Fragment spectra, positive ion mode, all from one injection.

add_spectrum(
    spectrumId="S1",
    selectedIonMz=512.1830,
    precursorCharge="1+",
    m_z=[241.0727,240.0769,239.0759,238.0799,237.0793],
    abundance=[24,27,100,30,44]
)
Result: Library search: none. Tentative formulas, best first: C26H30N3O6S+, score 0.14. tR 12.1 min.

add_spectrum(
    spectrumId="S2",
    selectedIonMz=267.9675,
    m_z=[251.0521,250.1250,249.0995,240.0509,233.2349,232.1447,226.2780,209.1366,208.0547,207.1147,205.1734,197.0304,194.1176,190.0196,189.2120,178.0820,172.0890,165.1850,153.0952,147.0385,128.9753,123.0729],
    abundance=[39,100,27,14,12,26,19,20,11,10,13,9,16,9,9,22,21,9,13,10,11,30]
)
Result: Likely inorganic or metal-containing ion. A better scan would help confirm this. Confidence 0.78. tR 12.6 min.

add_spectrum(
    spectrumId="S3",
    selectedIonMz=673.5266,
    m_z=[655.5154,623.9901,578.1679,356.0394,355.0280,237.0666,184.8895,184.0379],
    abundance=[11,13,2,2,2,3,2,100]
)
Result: Ion formula probably C37H74N2O6P+. Another ion of the same compound would help confirm this. tR 13.9 min.

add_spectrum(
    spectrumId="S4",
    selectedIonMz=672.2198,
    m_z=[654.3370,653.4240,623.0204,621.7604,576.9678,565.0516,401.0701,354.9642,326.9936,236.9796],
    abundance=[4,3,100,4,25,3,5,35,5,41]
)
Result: Likely siloxane background ion. A better scan would help confirm this. Confidence 0.93. tR 14.0 min.

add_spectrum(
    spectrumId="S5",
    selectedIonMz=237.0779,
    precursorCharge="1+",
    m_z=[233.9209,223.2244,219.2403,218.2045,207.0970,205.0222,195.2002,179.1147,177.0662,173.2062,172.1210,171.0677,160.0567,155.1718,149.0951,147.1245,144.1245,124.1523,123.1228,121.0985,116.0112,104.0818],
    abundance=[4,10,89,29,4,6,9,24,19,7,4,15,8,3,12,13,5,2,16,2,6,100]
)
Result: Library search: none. No formula scored well. By mass alone: 104.0818 C3H10N3O+. tR 14.2 min.

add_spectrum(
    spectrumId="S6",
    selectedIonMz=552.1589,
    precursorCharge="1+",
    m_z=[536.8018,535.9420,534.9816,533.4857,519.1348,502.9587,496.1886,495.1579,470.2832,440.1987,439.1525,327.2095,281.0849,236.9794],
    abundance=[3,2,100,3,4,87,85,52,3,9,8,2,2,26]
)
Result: Likely siloxane background ion. A better scan would help confirm this. Confidence 0.93. tR 15.1 min.

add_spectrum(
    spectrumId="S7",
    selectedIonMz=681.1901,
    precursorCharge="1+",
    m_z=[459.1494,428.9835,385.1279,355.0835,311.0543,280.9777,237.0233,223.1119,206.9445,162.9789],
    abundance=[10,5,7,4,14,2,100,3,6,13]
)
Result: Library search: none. Tentative formulas, best first: C29H39NaO15P+, score 0.46. tR 18.4 min.

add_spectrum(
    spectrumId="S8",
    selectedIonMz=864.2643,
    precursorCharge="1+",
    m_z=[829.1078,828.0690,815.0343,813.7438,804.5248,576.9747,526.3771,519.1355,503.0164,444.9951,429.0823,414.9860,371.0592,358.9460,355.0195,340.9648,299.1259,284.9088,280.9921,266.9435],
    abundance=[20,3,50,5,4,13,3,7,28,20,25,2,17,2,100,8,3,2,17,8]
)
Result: Likely siloxane background ion. A better scan would help confirm this. Confidence 0.93. tR 18.7 min.

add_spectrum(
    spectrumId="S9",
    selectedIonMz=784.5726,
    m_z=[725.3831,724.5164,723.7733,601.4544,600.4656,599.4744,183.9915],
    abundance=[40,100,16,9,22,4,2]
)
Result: Ion formula probably C42H82NNaO8P+. What was isolated is the M+2 isotope of that ion. tR 20.5 min.

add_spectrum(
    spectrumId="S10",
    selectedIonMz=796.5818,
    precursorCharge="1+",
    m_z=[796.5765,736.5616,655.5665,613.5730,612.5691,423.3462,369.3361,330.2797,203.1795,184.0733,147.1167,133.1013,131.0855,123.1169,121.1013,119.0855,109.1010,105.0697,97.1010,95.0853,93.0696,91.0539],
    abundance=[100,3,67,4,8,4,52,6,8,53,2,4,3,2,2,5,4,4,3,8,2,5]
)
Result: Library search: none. No formula scored well. Precursor loses C2H8NO4P to 655.5665. By mass alone: 133.1013 C10H13+, 119.0855 C9H11+, 109.1010 C8H13+, 105.0697 C8H9+, 95.0853 C7H11+, 91.0539 C7H7+. tR 22.4 min.

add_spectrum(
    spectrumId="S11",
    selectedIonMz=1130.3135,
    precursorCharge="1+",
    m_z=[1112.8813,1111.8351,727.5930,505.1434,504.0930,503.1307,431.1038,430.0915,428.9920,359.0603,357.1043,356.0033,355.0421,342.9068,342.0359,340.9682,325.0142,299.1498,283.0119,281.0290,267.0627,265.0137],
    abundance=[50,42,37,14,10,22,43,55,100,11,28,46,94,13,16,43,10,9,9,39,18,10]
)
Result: Likely siloxane background ion. A better scan would help confirm this. Confidence 0.93. tR 25.6 min.

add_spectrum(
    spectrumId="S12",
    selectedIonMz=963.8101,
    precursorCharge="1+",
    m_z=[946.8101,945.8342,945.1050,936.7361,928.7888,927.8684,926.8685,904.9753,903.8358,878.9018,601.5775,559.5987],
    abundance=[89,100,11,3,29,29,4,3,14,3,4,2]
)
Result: Ion formula probably C61H107N2O6+. Another ion of the same compound would help confirm this. Some main peaks are unassigned, so the spectrum may be mixed. tR 27.0 min.

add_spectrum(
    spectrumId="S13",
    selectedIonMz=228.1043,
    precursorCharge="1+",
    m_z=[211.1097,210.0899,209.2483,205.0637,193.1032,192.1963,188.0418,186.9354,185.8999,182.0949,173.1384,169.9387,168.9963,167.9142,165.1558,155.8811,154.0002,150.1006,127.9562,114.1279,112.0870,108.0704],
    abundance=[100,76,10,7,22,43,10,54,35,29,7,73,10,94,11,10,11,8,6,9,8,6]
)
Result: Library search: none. No formula scored well. By mass alone: 114.1279 C7H16N+. tR 33.8 min.

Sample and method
Source: Homo sapiens
MS platform: LTQ Velos ETD
Material: blood plasma
Clinical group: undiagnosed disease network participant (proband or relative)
Method: LC-MS/MS lipidomics positive mode
Dataset: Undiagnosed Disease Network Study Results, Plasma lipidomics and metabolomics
